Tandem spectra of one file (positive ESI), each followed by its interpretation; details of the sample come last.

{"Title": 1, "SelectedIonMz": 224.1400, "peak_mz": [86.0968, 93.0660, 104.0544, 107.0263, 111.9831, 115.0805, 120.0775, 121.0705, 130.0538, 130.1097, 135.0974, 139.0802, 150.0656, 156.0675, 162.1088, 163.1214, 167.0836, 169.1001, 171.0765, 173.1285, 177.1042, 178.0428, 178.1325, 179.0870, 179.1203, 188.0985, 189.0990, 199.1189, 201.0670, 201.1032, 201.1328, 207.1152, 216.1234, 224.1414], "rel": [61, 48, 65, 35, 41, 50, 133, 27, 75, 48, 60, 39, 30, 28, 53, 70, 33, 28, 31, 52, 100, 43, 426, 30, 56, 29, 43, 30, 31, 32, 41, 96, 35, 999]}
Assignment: Ion formula C11H18N3O2+; adduct and structure open. Likely class: Carboxylic acids and derivatives. A better scan would help confirm this. RT 0.9 min.
Peak assignments: m/z 86.0968 C5H12N+ | m/z 93.0660 C2H9N2O2+ | m/z 120.0775 C3H10N3O2+ | m/z 150.0656 C7H8N3O+ loss of C4H10O | m/z 163.1214 C10H15N2+ loss of CH3NO2 | m/z 178.1325 C10H16N3+ loss of CH2O2 | m/z 224.1414 C11H18N3O2+ precursor

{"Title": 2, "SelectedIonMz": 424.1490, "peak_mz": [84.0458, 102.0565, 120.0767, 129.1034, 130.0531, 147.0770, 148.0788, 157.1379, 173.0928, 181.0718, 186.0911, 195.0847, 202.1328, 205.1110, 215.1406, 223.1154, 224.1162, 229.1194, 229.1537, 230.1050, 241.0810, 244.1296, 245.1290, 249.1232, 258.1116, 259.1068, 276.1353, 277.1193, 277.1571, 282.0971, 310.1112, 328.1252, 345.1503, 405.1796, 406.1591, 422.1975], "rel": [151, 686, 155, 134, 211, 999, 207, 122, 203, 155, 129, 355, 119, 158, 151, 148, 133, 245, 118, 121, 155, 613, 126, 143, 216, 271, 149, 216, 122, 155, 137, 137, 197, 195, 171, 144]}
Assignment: By mass alone: 102.0565 C4H8NO2+, 84.0458 C4H6NO+. Often a marker: 84.0458 (glutamate or glutamine fragment); isomers are possible. Tentative formulas, best first: C22H22N3O6+ (score 0.12, explains 87%). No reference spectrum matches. RT 1.4 min.

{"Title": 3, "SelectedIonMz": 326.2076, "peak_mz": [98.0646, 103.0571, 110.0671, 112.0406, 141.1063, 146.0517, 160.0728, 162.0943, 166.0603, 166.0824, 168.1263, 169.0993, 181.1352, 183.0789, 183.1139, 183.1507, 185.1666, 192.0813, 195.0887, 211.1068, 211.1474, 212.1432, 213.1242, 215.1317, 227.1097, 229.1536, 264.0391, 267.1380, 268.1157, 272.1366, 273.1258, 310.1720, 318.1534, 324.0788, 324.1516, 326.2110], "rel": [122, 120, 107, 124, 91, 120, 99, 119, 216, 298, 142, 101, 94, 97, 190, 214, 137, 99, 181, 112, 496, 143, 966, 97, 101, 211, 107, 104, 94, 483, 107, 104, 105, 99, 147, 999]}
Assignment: By mass alone: 112.0406 C5H6NO2+. No formula scored well. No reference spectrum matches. RT 1.3 min.

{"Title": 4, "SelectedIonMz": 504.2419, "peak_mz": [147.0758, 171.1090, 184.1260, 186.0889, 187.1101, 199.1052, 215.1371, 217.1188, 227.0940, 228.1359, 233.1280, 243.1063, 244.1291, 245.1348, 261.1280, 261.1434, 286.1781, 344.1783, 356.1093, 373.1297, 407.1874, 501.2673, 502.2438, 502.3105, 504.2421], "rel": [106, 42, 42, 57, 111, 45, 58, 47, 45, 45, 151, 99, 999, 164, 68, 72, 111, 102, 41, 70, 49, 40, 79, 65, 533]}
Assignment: C24H34N5O7+; most likely C24H33N5O7 as [M+H]+. No structure assigned. A better scan would help confirm this. RT 1.3 min.
Peak assignments: m/z 147.0758 C5H11N2O3+ | m/z 217.1188 C9H17N2O4+ | m/z 227.0940 C12H11N4O+ | m/z 233.1280 C13H17N2O2+ | m/z 244.1291 C10H18N3O4+ | m/z 261.1280 C19H17O+ | m/z 261.1434 C11H21N2O5+ | m/z 356.1093 C19H18NO6+ | m/z 407.1874 C19H27N4O6+ loss of C5H7NO | m/z 504.2421 C24H34N5O7+ precursor
Ranked candidates for C24H33N5O7 [M+H]+: 16% NC(=O)CCC(NC(=O)C1CCCN1C(=O)C(Cc1ccc(O)cc1)NC(=O)C1CCCN1)C(=O)O (in silico) | 84% something else

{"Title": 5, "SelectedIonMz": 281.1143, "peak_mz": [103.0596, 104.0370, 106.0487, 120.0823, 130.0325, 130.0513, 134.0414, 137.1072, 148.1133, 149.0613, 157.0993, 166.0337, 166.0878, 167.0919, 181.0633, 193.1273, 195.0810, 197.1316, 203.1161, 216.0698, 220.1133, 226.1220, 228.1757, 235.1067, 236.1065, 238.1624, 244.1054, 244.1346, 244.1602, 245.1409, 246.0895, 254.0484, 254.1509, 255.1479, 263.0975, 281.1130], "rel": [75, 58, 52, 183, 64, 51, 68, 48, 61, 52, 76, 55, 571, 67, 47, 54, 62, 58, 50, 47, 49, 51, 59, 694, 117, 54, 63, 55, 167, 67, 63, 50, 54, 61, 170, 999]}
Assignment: Tentatively Asp-Phe, NC(CC(=O)O)C(=O)NC(Cc1ccccc1)C(=O)O or a related isomer (C13H16N2O5, [M+H]+). Likely class: Carboxylic acids and derivatives. RT 1.6 min.
Peak assignments: m/z 106.0487 C3H8NO3+ | m/z 120.0823 C8H10N+ | m/z 130.0513 C5H8NO3+ | m/z 137.1072 C8H13N2+ | m/z 148.1133 C10H14N+ | m/z 149.0613 C9H9O2+ | m/z 157.0993 C12H13+ | m/z 166.0878 C9H12NO2+ | m/z 203.1161 C12H15N2O+ loss of CH2O4 | m/z 235.1067 C12H15N2O3+ loss of CH2O2 | m/z 281.1130 C13H17N2O5+ precursor
Ranked candidates for C13H16N2O5 [M+H]+: 56% Asp-Phe, NC(CC(=O)O)C(=O)NC(Cc1ccccc1)C(=O)O | 44% something else

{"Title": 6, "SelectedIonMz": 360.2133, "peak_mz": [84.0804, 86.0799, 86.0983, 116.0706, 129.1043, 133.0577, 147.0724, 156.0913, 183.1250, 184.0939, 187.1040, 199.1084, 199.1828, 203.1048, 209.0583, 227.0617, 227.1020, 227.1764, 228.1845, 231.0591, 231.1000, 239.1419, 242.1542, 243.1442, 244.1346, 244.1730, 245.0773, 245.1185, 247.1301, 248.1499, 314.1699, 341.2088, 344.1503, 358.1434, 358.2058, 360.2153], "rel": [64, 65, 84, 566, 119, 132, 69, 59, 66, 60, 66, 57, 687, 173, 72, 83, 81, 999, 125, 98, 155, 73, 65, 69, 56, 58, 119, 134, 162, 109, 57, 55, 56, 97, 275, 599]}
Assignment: C16H30N3O6+; most likely C16H29N3O6 as [M+H]+. No structure assigned. A better scan would help confirm this. RT 1.6 min.
Peak assignments: m/z 84.0804 C5H10N+ | m/z 116.0706 C5H10NO2+ | m/z 184.0939 C4H14N3O5+ | m/z 199.1084 C9H15N2O3+ | m/z 227.1020 C10H15N2O4+ | m/z 227.1764 C12H23N2O2+ | m/z 231.0591 C8H11N2O6+ | m/z 231.1000 C14H15O3+ | m/z 244.1346 C15H18NO2+ | m/z 245.0773 C9H13N2O6+ | m/z 245.1185 C15H17O3+ | m/z 248.1499 C11H22NO5+ | m/z 314.1699 C14H24N3O5+ loss of C2H6O | m/z 360.2153 C16H30N3O6+ precursor
Ranked candidates for C16H29N3O6 [M+H]+: 10% Leu-Leu-Asp, CC(C)CC(N)C(=O)NC(CC(C)C)C(=O)NC(CC(=O)O)C(=O)O | 9% Ile-Ile-Asp, CCC(C)C(N)C(=O)NC(C(=O)NC(CC(=O)O)C(=O)O)C(C)CC | 9% Leu-Ile-Asp, CCC(C)C(NC(=O)C(N)CC(C)C)C(=O)NC(CC(=O)O)C(=O)O | 9% Ile-Leu-Asp, CCC(C)C(N)C(=O)NC(CC(C)C)C(=O)NC(CC(=O)O)C(=O)O | 63% something else

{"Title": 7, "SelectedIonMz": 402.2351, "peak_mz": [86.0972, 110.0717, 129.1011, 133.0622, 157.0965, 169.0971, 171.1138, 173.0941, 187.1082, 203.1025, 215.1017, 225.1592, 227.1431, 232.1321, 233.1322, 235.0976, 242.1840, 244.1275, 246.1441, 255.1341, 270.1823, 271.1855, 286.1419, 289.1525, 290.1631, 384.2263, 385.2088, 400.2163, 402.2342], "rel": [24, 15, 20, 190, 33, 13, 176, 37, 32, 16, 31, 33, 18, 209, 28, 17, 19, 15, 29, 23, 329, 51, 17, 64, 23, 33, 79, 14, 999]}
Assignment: C17H32N5O6+; most likely C17H31N5O6 as [M+H]+. No structure assigned. Likely class: Polypeptides. A better scan would help confirm this. RT 1.6 min.
Peak assignments: m/z 86.0972 C5H12N+ | m/z 110.0717 C5H8N3+ | m/z 129.1011 C6H13N2O+ | m/z 133.0622 C4H9N2O3+ | m/z 157.0965 C7H13N2O2+ | m/z 169.0971 C8H13N2O2+ | m/z 171.1138 C8H15N2O2+ | m/z 187.1082 C8H15N2O3+ | m/z 203.1025 C8H15N2O4+ | m/z 215.1017 C9H15N2O4+ | m/z 225.1592 C12H21N2O2+ | m/z 232.1321 C14H18NO2+ | m/z 242.1840 C12H24N3O2+ | m/z 246.1441 C10H20N3O4+ | m/z 255.1341 C12H19N2O4+ | m/z 270.1823 C13H24N3O3+ | m/z 290.1631 C14H20N5O2+ | m/z 384.2263 C17H30N5O5+ loss of H2O | m/z 385.2088 C17H29N4O6+ loss of NH3 | m/z 402.2342 C17H32N5O6+ precursor
Ranked candidates for C17H31N5O6 [M+H]+: 7% CCC(C)C(N)C(=O)NCC(=O)NC(C(=O)NC(CC(N)=O)C(=O)O)C(C)C (in silico) | 5% CC(C)CC(N)C(=O)NCC(=O)NC(C(=O)NC(CC(N)=O)C(=O)O)C(C)C (in silico) | 88% something else

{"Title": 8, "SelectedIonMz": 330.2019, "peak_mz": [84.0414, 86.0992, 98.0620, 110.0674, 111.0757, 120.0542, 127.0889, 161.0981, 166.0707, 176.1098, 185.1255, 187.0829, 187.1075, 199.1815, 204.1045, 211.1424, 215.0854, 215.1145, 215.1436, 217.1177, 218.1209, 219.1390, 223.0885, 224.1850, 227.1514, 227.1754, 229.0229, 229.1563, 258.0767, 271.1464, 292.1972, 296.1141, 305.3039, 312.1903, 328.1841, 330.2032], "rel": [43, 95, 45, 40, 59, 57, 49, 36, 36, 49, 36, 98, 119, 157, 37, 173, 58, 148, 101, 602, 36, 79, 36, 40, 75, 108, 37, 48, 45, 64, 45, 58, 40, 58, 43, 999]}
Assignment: C15H28N3O5+; most likely C15H27N3O5 as [M+H]+. No structure assigned. A better scan would help confirm this. RT 1.5 min.
Peak assignments: m/z 120.0542 C6H6N3+ | m/z 166.0707 C5H12NO5+ | m/z 187.1075 C8H15N2O3+ | m/z 199.1815 C11H23N2O+ | m/z 211.1424 C11H19N2O2+ | m/z 217.1177 C9H17N2O4+ | m/z 219.1390 C14H19O2+ | m/z 227.1754 C12H23N2O2+ | m/z 229.1563 C11H21N2O3+ | m/z 312.1903 C15H26N3O4+ loss of H2O | m/z 330.2032 C15H28N3O5+ precursor
Ranked candidates for C15H27N3O5 [M+H]+: 14% Ile-Pro-Thr, CCC(C)C(N)C(=O)N1CCCC1C(=O)NC(C(=O)O)C(C)O | 5% Leu-Pro-Thr, CC(C)CC(N)C(=O)N1CCCC1C(=O)NC(C(=O)O)C(C)O | 81% something else

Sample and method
Sample origin: Staphylococcus haemolyticus
Instrument: maXis
Extract: methanol
Material: bacterial culture supernatant extract
Medium: Tryptic Soy Broth
Setting: healthy human skin isolate
Dataset: Staphylococcus healthy skin isolates
Accession: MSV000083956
